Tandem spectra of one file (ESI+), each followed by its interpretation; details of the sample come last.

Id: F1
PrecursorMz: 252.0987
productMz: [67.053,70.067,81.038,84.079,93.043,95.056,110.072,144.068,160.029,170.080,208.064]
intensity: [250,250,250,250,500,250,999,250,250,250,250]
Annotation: Best ion formula, uncertain: C11H14N3O4+. May be an in-source fragment. It comes off at 7.4 min.
Peak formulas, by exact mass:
67.053 C5H7+ (loss of C6H7N3O4)
93.043 C5H5N2+ (loss of C6H9NO4)
110.072 C5H8N3+ (loss of C6H6O4)
170.080 C8H12NO3+ (loss of C3H2N2O)

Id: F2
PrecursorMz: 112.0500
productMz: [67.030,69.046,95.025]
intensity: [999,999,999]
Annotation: Ion formula C4H6N3O+; adduct and structure open. This scan alone may not settle the call. It comes off at 7.4 min.

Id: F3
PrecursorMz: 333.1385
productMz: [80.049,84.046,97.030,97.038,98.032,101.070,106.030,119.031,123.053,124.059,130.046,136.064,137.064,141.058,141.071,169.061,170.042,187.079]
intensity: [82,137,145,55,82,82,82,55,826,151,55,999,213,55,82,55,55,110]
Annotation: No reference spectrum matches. No confident formula. By mass alone: 101.070 C4H9N2O+, 84.046 C4H6NO+, 80.049 C5H6N+. The spectrum may be mixed. It comes off at 7.4 min.

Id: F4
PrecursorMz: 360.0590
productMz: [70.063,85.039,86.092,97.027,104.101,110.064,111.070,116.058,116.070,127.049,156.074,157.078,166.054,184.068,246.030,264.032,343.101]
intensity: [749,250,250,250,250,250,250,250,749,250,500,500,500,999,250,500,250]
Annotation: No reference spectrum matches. No confident formula. By mass alone: 116.070 C5H10NO2+, 85.039 C3H5N2O+. It comes off at 7.4 min.

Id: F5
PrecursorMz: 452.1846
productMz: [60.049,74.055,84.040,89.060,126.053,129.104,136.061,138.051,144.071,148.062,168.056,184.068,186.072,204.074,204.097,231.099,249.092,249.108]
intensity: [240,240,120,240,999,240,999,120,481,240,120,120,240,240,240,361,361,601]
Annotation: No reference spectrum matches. No confident formula. Neutral losses: C8H13NO5 to 249.108. By mass alone: 89.060 C4H9O2+. It comes off at 7.4 min.

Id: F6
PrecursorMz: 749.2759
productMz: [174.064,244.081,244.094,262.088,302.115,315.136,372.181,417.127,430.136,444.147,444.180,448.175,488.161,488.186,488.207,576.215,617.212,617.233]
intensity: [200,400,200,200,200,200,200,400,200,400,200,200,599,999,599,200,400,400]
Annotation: Tentatively beta-Galp-(1->4)-GlcpNAc-(1->6)-Galp-(1->4)-GlcpNAc, CC(=O)NC1C(O)OC(CO)C(OC2OC(COC3OC(CO)C(OC4OC(CO)C(O)C(O)C4O)C(O)C3NC(C)=O)C(O)C(O)C2O)C1O or a related isomer (C28H48N2O21, [M+H]+). Class: Organooxygen compounds. This scan alone may not settle the call. It comes off at 7.4 min.
Peak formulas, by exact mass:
244.081 C10H14NO6+
262.088 C17H12NO2+
302.115 C20H16NO2+
372.181 C21H26NO5+
488.161 C17H30NO15+
576.215 C21H38NO17+ (loss of C7H11NO4)

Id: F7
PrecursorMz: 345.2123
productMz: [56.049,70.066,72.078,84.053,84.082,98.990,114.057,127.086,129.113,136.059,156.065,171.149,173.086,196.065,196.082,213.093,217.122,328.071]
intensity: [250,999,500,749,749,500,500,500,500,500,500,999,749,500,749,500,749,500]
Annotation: Best ion formula, uncertain: C15H29N4O5+. The spectrum may be mixed. It comes off at 7.4 min.
Peak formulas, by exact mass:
56.049 C3H6N+
70.066 C4H8N+
84.082 C5H10N+
127.086 C6H11N2O+
129.113 C5H13N4+
136.059 C4H10NO4+
156.065 C7H10NO3+ (loss of C8H19N3O2)
171.149 C9H19N2O+ (loss of C6H10N2O4)
Chance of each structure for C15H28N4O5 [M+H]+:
Lys-Pro-Thr, CC(O)C(NC(=O)C1CCCN1C(=O)C(N)CCCCN)C(=O)O 0.39
other 0.61

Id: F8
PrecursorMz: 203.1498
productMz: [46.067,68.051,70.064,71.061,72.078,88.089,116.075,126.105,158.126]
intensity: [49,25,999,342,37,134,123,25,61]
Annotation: [M+H]+ of C8H18N4O2, probably Symmetric dimethylarginine, CN=C(NC)NCCCC(N)C(=O)O. This scan alone may not settle the call. It comes off at 7.4 min.
Peak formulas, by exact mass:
70.064 C4H8N+ (loss of C4H11N3O2)
71.061 C3H7N2+ (loss of C5H12N2O2)
Chance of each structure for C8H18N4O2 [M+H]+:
Symmetric dimethylarginine, CN=C(NC)NCCCC(N)C(=O)O 0.87
other 0.13

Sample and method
Organism: Homo sapiens
Acquired on: ABI Sciex 6600 TripleTOF
Strain: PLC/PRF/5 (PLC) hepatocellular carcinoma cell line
Material: Cultured cells
Genotype: wild type
Run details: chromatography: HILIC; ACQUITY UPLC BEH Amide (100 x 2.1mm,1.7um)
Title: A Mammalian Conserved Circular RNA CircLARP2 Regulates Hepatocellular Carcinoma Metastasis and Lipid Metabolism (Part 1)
